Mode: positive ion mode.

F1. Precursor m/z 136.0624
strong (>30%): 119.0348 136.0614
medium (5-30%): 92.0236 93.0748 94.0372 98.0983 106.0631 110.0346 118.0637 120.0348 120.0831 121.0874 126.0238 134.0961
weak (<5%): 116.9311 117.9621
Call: Ion formula C5H6N5+; adduct and structure open. RT = 18 s

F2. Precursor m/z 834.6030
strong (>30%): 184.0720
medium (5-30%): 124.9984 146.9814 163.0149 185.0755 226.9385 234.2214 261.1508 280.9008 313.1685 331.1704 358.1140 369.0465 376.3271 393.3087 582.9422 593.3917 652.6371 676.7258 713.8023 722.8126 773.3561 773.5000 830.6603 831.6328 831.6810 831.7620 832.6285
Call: Likely the lipid PC 40:6 (C48H84NO8P, [M+H]+). Estimated probability 0.74. RT = 709 s.
Peak assignments: m/z 124.9984 C2H6O4P+ | m/z 163.0149 C5H8O4P+ | m/z 184.0720 C5H15NO4P+ | m/z 234.2214 C16H28N+ | m/z 393.3087 C21H46O4P+ | m/z 593.3917 C34H58O6P+ | m/z 652.6371 C45H82NO+

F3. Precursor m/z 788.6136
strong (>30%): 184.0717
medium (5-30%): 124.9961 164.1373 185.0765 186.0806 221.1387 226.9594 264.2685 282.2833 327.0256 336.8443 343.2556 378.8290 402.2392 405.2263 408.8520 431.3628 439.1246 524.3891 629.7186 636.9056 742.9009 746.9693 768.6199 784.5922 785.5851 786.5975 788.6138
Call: Ion C44H87NO8P+, likely [M+H]+ of C44H86NO8P; structure open. Estimated probability 0.74. RT = 710 s.
Peak assignments: m/z 184.0717 C5H15NO4P+ | m/z 264.2685 C18H34N+ | m/z 788.6138 C44H87NO8P+ (precursor)

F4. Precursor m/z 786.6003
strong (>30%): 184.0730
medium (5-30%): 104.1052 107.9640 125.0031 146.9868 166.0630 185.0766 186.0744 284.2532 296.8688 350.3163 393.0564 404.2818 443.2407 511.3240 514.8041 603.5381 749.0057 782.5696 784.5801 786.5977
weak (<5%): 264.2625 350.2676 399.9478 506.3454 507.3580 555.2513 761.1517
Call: Tentative composition C44H85NO8P+. Estimated probability 0.88. RT = 726 s.
Peak assignments: m/z 104.1052 C5H14NO+ | m/z 184.0730 C5H15NO4P+ | m/z 186.0744 C8H12NO4+ | m/z 350.2676 C21H36NO3+ | m/z 404.2818 C24H38NO4+ | m/z 603.5381 C39H71O4+ | m/z 786.5977 C44H85NO8P+ (precursor)

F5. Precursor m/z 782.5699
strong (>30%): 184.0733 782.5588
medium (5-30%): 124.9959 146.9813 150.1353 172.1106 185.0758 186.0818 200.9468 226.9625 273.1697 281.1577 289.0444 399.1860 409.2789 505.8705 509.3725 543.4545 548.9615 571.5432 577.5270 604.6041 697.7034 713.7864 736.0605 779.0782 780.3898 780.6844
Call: Likely the lipid PC 36:4 (C44H80NO8P, [M+H]+). Estimated probability 0.74. RT = 745 s.
Peak assignments: m/z 172.1106 C12H14N+ | m/z 273.1697 C14H25O5+ | m/z 289.0444 C11H14O7P+ | m/z 509.3725 C30H54O4P+ | m/z 571.5432 C39H71O2+ | m/z 604.6041 C40H78NO2+ | m/z 782.5588 C44H81NO8P+ (precursor)

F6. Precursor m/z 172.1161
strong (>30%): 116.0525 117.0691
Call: Ion C9H18NS+, likely [M+H]+ of C9H17NS; structure open. A better scan would help confirm this. Estimated probability 0.81. RT = 754 s.
Peak assignments: m/z 116.0525 C5H10NS+ loss of C4H8
Possible structures for C9H17NS [M+H]+ (probability): CC1=NC(CC(C)C)SC1C 33% | CCC(C)C1N=C(C)C(C)S1 3% | not listed 64%

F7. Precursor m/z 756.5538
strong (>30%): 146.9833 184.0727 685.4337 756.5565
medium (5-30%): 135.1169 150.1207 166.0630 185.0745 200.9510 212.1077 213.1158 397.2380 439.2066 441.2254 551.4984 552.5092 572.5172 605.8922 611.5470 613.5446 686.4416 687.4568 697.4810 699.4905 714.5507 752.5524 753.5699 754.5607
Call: A weak lead: PC 34:3, C42H78NO8P, [M+H]+. A better scan would help confirm this. Estimated probability 0.67. RT = 793 s.
Peak assignments: m/z 135.1169 C10H15+ | m/z 146.9833 C4H4O4P+ | m/z 184.0727 C5H15NO4P+ | m/z 212.1077 C14H14NO+ | m/z 552.5092 C38H66NO+ | m/z 697.4810 C39H70O8P+ loss of C3H9N | m/z 699.4905 C39H72O8P+ loss of C3H7N | m/z 756.5565 C42H79NO8P+ (precursor)

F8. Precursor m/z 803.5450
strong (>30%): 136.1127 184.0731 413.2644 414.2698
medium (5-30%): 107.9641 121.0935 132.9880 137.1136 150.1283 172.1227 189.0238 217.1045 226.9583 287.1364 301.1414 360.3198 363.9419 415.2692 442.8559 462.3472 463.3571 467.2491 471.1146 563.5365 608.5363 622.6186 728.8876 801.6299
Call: Small ions: 150.1283 C10H16N+, 136.1127 C9H14N+. RT = 796 s

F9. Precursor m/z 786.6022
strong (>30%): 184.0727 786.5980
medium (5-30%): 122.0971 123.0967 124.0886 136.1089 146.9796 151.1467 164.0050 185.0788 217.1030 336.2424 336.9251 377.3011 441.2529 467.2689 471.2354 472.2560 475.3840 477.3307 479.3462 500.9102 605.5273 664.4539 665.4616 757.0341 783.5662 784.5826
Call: Tentative composition C44H85NO8P+. Estimated probability 0.90. RT = 800 s.
Peak assignments: m/z 122.0971 C8H12N+ | m/z 151.1467 C11H19+ | m/z 184.0727 C5H15NO4P+ | m/z 217.1030 C17H13+ | m/z 377.3011 C24H41O3+ | m/z 477.3307 C25H50O6P+ | m/z 479.3462 C25H52O6P+ | m/z 786.5980 C44H85NO8P+ (precursor)

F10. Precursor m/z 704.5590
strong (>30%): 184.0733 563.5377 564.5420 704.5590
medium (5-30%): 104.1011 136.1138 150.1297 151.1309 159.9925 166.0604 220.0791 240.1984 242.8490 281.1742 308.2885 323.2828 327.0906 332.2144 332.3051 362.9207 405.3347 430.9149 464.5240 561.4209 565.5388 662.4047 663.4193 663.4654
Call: Tentative composition C39H79NO7P+. Likely class: Glycerophospholipids. Estimated probability 0.74. RT = 829 s.
Peak assignments: m/z 281.1742 C16H25O4+ | m/z 561.4209 C31H62O6P+ | m/z 563.5377 C37H71O3+ | m/z 704.5590 C39H79NO7P+ (precursor)

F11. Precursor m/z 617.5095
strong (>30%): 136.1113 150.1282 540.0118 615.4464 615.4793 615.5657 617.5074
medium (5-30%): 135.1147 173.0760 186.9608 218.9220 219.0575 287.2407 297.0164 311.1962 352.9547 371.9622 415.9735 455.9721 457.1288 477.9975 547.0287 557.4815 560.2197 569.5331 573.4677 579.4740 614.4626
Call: Precursor loses C2H4O2 to 557.4815. Small ions: 150.1282 C10H16N+. RT = 831 s

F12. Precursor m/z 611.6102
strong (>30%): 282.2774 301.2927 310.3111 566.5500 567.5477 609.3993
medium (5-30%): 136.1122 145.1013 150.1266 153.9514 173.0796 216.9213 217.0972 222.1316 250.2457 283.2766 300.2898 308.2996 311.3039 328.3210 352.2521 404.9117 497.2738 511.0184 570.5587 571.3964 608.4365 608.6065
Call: Tentative composition C38H79N2O3+. Another ion of the same compound would help confirm this. RT = 831 s

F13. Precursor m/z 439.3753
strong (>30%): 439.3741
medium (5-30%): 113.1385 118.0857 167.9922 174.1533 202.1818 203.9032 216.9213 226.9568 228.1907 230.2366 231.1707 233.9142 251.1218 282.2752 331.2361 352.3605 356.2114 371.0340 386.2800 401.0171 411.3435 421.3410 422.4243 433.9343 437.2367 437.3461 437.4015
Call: Precursor loses C2H4 to 411.3435. Small ions: 118.0857 C5H12NO2+. RT = 832 s

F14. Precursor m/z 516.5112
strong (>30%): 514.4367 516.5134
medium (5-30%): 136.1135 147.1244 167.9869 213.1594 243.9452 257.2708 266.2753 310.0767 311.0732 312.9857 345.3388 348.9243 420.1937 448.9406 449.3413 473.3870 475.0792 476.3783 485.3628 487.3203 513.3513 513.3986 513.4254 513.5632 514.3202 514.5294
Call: Small ions: 147.1244 C5H15N4O+, 136.1135 C9H14N+. RT = 842 s

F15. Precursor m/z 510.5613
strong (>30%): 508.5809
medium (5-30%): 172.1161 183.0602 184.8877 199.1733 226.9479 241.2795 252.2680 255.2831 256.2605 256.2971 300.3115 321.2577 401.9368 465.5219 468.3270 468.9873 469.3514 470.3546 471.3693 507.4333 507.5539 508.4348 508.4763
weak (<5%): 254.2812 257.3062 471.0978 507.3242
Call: Tentative composition C34H72NO+. A better scan would help confirm this. Some main peaks are unassigned, so the spectrum may be mixed. RT = 862 s

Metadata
Species: Actinomyces sp. XH001
Instrument: maXis
Sample: material: biofilm extract
Project: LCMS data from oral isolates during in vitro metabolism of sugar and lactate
